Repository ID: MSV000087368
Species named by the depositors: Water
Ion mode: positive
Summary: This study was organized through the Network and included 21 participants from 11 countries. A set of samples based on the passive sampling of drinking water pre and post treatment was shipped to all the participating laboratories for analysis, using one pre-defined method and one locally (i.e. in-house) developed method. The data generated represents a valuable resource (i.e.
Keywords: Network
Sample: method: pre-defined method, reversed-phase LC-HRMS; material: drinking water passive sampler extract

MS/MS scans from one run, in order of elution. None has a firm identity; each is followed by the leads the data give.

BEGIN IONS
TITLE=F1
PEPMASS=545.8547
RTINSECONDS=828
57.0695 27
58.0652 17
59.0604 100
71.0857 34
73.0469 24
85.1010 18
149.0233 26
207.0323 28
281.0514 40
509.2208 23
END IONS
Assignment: By mass alone: 85.1010 C6H13+, 71.0857 C5H11+, 59.0604 C2H7N2+, 58.0652 C3H8N+, 57.0695 C4H9+. No confident formula. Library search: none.

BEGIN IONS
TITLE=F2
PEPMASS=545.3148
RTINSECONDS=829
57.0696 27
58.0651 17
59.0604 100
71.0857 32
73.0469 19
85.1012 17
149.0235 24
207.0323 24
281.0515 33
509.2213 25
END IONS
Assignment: By mass alone: 85.1012 C6H13+, 71.0857 C5H11+, 59.0604 C2H7N2+, 58.0651 C3H8N+, 57.0696 C4H9+. No confident formula. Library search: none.

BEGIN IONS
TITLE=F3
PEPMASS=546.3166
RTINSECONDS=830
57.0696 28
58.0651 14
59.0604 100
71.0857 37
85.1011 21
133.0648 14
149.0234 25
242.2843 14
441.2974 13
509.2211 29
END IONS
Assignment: By mass alone: 85.1011 C6H13+, 71.0857 C5H11+, 59.0604 C2H7N2+, 58.0651 C3H8N+, 57.0696 C4H9+. Formula candidates: C29H44N3O7+, score 0.48. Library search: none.

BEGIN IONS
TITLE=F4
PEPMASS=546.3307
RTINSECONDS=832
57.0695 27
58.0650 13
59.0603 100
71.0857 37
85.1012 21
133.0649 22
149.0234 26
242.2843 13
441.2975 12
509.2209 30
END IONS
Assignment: By mass alone: 85.1012 C6H13+, 71.0857 C5H11+, 59.0603 C2H7N2+, 58.0650 C3H8N+, 57.0695 C4H9+. No confident formula. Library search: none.

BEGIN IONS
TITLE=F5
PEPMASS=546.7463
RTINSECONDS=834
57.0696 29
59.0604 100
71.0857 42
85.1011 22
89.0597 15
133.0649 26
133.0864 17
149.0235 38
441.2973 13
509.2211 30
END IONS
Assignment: By mass alone: 133.0864 C6H13O3+, 89.0597 C4H9O2+, 85.1011 C6H13+, 71.0857 C5H11+, 59.0604 C2H7N2+, 57.0696 C4H9+. Possible markers: 133.0864 (polyethylene glycol unit), 89.0597 (polyethylene glycol unit). No confident formula. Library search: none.

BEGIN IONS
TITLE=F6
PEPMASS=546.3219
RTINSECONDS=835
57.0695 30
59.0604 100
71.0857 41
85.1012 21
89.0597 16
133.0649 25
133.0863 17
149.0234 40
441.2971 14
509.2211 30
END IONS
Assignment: By mass alone: 133.0863 C6H13O3+, 89.0597 C4H9O2+, 85.1012 C6H13+, 71.0857 C5H11+, 59.0604 C2H7N2+, 57.0695 C4H9+. Possible markers: 133.0863 (polyethylene glycol unit), 89.0597 (polyethylene glycol unit). No confident formula. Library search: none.

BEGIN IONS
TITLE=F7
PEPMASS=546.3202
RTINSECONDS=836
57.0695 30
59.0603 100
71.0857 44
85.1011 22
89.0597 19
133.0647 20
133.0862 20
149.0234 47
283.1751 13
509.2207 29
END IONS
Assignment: By mass alone: 133.0862 C6H13O3+, 89.0597 C4H9O2+, 85.1011 C6H13+, 71.0857 C5H11+, 59.0603 C2H7N2+, 57.0695 C4H9+. Possible markers: 133.0862 (polyethylene glycol unit), 89.0597 (polyethylene glycol unit). No confident formula. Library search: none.

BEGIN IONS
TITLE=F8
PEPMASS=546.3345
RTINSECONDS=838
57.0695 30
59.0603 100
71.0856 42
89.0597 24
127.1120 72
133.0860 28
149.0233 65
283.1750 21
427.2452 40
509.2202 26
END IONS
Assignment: By mass alone: 133.0860 C6H13O3+, 127.1120 C8H15O+, 89.0597 C4H9O2+, 71.0856 C5H11+, 59.0603 C2H7N2+, 57.0695 C4H9+. Possible markers: 133.0860 (polyethylene glycol unit), 89.0597 (polyethylene glycol unit). No confident formula. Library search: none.

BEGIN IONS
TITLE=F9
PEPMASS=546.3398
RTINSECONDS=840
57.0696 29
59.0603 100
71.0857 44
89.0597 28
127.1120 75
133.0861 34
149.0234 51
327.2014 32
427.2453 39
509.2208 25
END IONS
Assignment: By mass alone: 133.0861 C6H13O3+, 127.1120 C8H15O+, 89.0597 C4H9O2+, 71.0857 C5H11+, 59.0603 C2H7N2+, 57.0696 C4H9+. Possible markers: 133.0861 (polyethylene glycol unit), 89.0597 (polyethylene glycol unit). No confident formula. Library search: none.

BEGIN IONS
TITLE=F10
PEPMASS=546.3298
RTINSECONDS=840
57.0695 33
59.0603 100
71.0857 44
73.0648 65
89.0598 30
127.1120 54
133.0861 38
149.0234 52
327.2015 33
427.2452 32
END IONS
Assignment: By mass alone: 133.0861 C6H13O3+, 127.1120 C8H15O+, 89.0598 C4H9O2+, 73.0648 C4H9O+, 71.0857 C5H11+, 59.0603 C2H7N2+, 57.0695 C4H9+. Possible markers: 133.0861 (polyethylene glycol unit), 89.0598 (polyethylene glycol unit). No confident formula. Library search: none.

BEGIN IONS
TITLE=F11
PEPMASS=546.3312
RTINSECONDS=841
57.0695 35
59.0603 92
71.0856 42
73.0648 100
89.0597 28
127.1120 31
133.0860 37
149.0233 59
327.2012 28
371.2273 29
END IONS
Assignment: By mass alone: 133.0860 C6H13O3+, 127.1120 C8H15O+, 89.0597 C4H9O2+, 73.0648 C4H9O+, 71.0856 C5H11+, 59.0603 C2H7N2+, 57.0695 C4H9+. Possible markers: 133.0860 (polyethylene glycol unit), 89.0597 (polyethylene glycol unit). No confident formula. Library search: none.

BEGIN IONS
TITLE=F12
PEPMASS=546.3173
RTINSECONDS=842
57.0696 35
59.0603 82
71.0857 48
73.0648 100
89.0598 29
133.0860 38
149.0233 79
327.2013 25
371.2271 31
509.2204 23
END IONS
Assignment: By mass alone: 133.0860 C6H13O3+, 89.0598 C4H9O2+, 73.0648 C4H9O+, 71.0857 C5H11+, 59.0603 C2H7N2+, 57.0696 C4H9+. Possible markers: 133.0860 (polyethylene glycol unit), 89.0598 (polyethylene glycol unit). Formula candidates: C29H44N3O7+, score 0.25. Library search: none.

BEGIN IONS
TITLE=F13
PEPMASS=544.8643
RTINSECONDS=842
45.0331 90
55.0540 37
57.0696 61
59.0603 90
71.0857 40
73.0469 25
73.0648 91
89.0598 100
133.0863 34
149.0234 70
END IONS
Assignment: By mass alone: 133.0863 C6H13O3+, 89.0598 C4H9O2+, 73.0648 C4H9O+, 71.0857 C5H11+, 59.0603 C2H7N2+, 57.0696 C4H9+, 55.0540 C4H7+, 45.0331 C2H5O+. Possible markers: 133.0863 (polyethylene glycol unit), 89.0598 (polyethylene glycol unit). No confident formula. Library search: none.

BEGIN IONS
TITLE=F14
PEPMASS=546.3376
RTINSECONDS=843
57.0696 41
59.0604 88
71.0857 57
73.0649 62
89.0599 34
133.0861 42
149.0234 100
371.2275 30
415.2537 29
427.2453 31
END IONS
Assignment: By mass alone: 133.0861 C6H13O3+, 89.0599 C4H9O2+, 73.0649 C4H9O+, 71.0857 C5H11+, 59.0604 C2H7N2+, 57.0696 C4H9+. Possible markers: 133.0861 (polyethylene glycol unit), 89.0599 (polyethylene glycol unit). No confident formula. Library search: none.

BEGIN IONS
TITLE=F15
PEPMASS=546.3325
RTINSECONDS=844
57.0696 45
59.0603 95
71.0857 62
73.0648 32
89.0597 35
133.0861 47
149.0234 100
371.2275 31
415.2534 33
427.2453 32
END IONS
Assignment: By mass alone: 133.0861 C6H13O3+, 89.0597 C4H9O2+, 73.0648 C4H9O+, 71.0857 C5H11+, 59.0603 C2H7N2+, 57.0696 C4H9+. Possible markers: 133.0861 (polyethylene glycol unit), 89.0597 (polyethylene glycol unit). No confident formula. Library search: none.

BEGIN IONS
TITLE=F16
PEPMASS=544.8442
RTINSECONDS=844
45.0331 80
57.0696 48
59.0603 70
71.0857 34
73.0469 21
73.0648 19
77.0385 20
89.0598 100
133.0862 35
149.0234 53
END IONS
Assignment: By mass alone: 133.0862 C6H13O3+, 89.0598 C4H9O2+, 77.0385 C6H5+, 73.0648 C4H9O+, 71.0857 C5H11+, 59.0603 C2H7N2+, 57.0696 C4H9+, 45.0331 C2H5O+. Possible markers: 133.0862 (polyethylene glycol unit), 89.0598 (polyethylene glycol unit). No confident formula. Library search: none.

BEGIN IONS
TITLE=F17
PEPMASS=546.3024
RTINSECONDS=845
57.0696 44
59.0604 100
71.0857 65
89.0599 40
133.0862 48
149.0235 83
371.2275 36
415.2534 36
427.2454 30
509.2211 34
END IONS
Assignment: By mass alone: 133.0862 C6H13O3+, 89.0599 C4H9O2+, 71.0857 C5H11+, 59.0604 C2H7N2+, 57.0696 C4H9+. Possible markers: 133.0862 (polyethylene glycol unit), 89.0599 (polyethylene glycol unit). No confident formula. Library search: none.

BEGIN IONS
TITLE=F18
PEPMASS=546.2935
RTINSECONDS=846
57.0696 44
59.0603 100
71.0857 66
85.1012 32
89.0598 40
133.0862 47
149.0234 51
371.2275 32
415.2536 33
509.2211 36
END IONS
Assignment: By mass alone: 133.0862 C6H13O3+, 89.0598 C4H9O2+, 85.1012 C6H13+, 71.0857 C5H11+, 59.0603 C2H7N2+, 57.0696 C4H9+. Possible markers: 133.0862 (polyethylene glycol unit), 89.0598 (polyethylene glycol unit). No confident formula. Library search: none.

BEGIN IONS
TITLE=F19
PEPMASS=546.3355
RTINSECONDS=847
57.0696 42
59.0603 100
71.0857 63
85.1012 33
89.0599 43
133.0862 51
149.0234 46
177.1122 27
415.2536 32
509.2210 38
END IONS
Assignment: By mass alone: 133.0862 C6H13O3+, 89.0599 C4H9O2+, 85.1012 C6H13+, 71.0857 C5H11+, 59.0603 C2H7N2+, 57.0696 C4H9+. Possible markers: 133.0862 (polyethylene glycol unit), 89.0599 (polyethylene glycol unit). No confident formula. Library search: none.

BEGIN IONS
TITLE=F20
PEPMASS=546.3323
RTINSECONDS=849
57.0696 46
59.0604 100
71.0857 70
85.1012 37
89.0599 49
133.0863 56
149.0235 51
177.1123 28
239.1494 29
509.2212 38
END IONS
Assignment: By mass alone: 133.0863 C6H13O3+, 89.0599 C4H9O2+, 85.1012 C6H13+, 71.0857 C5H11+, 59.0604 C2H7N2+, 57.0696 C4H9+. Possible markers: 133.0863 (polyethylene glycol unit), 89.0599 (polyethylene glycol unit). No confident formula. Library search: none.

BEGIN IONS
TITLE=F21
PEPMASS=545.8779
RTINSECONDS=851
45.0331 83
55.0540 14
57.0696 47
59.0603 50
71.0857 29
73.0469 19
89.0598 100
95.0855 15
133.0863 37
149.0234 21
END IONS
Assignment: By mass alone: 133.0863 C6H13O3+, 95.0855 C7H11+, 89.0598 C4H9O2+, 71.0857 C5H11+, 59.0603 C2H7N2+, 57.0696 C4H9+, 55.0540 C4H7+, 45.0331 C2H5O+. Possible markers: 133.0863 (polyethylene glycol unit), 89.0598 (polyethylene glycol unit). No confident formula. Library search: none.

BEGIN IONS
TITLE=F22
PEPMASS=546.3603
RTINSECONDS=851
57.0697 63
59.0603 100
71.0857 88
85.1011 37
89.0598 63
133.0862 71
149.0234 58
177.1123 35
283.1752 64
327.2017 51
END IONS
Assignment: By mass alone: 133.0862 C6H13O3+, 89.0598 C4H9O2+, 85.1011 C6H13+, 71.0857 C5H11+, 59.0603 C2H7N2+, 57.0697 C4H9+. Possible markers: 133.0862 (polyethylene glycol unit), 89.0598 (polyethylene glycol unit). No confident formula. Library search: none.

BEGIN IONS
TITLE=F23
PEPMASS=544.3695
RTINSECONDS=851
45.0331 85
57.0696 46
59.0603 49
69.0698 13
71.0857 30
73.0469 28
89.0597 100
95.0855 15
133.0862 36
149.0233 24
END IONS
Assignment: By mass alone: 133.0862 C6H13O3+, 95.0855 C7H11+, 89.0597 C4H9O2+, 71.0857 C5H11+, 69.0698 C5H9+, 59.0603 C2H7N2+, 57.0696 C4H9+, 45.0331 C2H5O+. Possible markers: 133.0862 (polyethylene glycol unit), 89.0597 (polyethylene glycol unit). No confident formula. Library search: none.

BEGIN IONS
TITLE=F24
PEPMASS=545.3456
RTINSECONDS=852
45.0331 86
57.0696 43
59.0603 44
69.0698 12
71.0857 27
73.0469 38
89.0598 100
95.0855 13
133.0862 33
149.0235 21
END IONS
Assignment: By mass alone: 133.0862 C6H13O3+, 95.0855 C7H11+, 89.0598 C4H9O2+, 71.0857 C5H11+, 69.0698 C5H9+, 59.0603 C2H7N2+, 57.0696 C4H9+, 45.0331 C2H5O+. Possible markers: 133.0862 (polyethylene glycol unit), 89.0598 (polyethylene glycol unit). No confident formula. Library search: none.

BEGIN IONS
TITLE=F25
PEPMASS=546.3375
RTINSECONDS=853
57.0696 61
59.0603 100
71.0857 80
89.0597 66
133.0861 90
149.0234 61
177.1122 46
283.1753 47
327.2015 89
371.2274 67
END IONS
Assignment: By mass alone: 133.0861 C6H13O3+, 89.0597 C4H9O2+, 71.0857 C5H11+, 59.0603 C2H7N2+, 57.0696 C4H9+. Possible markers: 133.0861 (polyethylene glycol unit), 89.0597 (polyethylene glycol unit). No confident formula. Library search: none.

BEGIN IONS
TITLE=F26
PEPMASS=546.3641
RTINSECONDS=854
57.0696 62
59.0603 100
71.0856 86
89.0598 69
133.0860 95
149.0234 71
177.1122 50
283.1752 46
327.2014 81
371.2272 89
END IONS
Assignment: By mass alone: 133.0860 C6H13O3+, 89.0598 C4H9O2+, 71.0856 C5H11+, 59.0603 C2H7N2+, 57.0696 C4H9+. Possible markers: 133.0860 (polyethylene glycol unit), 89.0598 (polyethylene glycol unit). No confident formula. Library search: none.

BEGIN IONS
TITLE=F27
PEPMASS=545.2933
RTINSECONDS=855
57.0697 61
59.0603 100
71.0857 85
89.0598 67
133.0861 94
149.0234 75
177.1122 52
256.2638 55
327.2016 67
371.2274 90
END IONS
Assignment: By mass alone: 133.0861 C6H13O3+, 89.0598 C4H9O2+, 71.0857 C5H11+, 59.0603 C2H7N2+, 57.0697 C4H9+. Possible markers: 133.0861 (polyethylene glycol unit), 89.0598 (polyethylene glycol unit). No confident formula. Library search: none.

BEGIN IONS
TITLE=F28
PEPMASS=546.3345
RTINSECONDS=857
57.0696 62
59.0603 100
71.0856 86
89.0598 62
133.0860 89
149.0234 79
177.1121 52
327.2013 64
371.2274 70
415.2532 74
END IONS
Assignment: By mass alone: 133.0860 C6H13O3+, 89.0598 C4H9O2+, 71.0856 C5H11+, 59.0603 C2H7N2+, 57.0696 C4H9+. Possible markers: 133.0860 (polyethylene glycol unit), 89.0598 (polyethylene glycol unit). No confident formula. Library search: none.

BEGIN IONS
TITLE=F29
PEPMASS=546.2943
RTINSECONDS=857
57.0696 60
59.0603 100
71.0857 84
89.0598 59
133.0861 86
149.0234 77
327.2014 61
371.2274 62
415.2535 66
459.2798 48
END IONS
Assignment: By mass alone: 133.0861 C6H13O3+, 89.0598 C4H9O2+, 71.0857 C5H11+, 59.0603 C2H7N2+, 57.0696 C4H9+. Possible markers: 133.0861 (polyethylene glycol unit), 89.0598 (polyethylene glycol unit). No confident formula. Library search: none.

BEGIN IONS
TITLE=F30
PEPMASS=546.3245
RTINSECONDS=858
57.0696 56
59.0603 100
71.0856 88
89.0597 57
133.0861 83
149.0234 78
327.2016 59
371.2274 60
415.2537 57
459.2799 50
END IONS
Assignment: By mass alone: 133.0861 C6H13O3+, 89.0597 C4H9O2+, 71.0856 C5H11+, 59.0603 C2H7N2+, 57.0696 C4H9+. Possible markers: 133.0861 (polyethylene glycol unit), 89.0597 (polyethylene glycol unit). No confident formula. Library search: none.

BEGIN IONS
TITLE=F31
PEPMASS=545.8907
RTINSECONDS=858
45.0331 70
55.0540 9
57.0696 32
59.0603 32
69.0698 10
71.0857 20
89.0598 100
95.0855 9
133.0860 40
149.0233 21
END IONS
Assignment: By mass alone: 133.0860 C6H13O3+, 95.0855 C7H11+, 89.0598 C4H9O2+, 71.0857 C5H11+, 69.0698 C5H9+, 59.0603 C2H7N2+, 57.0696 C4H9+, 55.0540 C4H7+, 45.0331 C2H5O+. Possible markers: 133.0860 (polyethylene glycol unit), 89.0598 (polyethylene glycol unit). No confident formula. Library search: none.

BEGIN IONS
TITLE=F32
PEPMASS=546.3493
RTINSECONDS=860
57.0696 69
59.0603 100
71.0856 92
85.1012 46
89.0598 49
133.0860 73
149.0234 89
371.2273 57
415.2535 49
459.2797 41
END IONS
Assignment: By mass alone: 133.0860 C6H13O3+, 89.0598 C4H9O2+, 85.1012 C6H13+, 71.0856 C5H11+, 59.0603 C2H7N2+, 57.0696 C4H9+. Possible markers: 133.0860 (polyethylene glycol unit), 89.0598 (polyethylene glycol unit). No confident formula. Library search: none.

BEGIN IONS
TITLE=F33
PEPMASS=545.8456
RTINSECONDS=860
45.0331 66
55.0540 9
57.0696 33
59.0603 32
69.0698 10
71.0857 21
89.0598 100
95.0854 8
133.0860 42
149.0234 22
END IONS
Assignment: By mass alone: 133.0860 C6H13O3+, 95.0854 C7H11+, 89.0598 C4H9O2+, 71.0857 C5H11+, 69.0698 C5H9+, 59.0603 C2H7N2+, 57.0696 C4H9+, 55.0540 C4H7+, 45.0331 C2H5O+. Possible markers: 133.0860 (polyethylene glycol unit), 89.0598 (polyethylene glycol unit). No confident formula. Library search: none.

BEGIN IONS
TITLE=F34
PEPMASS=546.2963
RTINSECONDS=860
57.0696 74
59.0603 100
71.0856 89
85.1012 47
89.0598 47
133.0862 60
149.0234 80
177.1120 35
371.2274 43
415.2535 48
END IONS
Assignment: By mass alone: 133.0862 C6H13O3+, 89.0598 C4H9O2+, 85.1012 C6H13+, 71.0856 C5H11+, 59.0603 C2H7N2+, 57.0696 C4H9+. Possible markers: 133.0862 (polyethylene glycol unit), 89.0598 (polyethylene glycol unit). No confident formula. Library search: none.
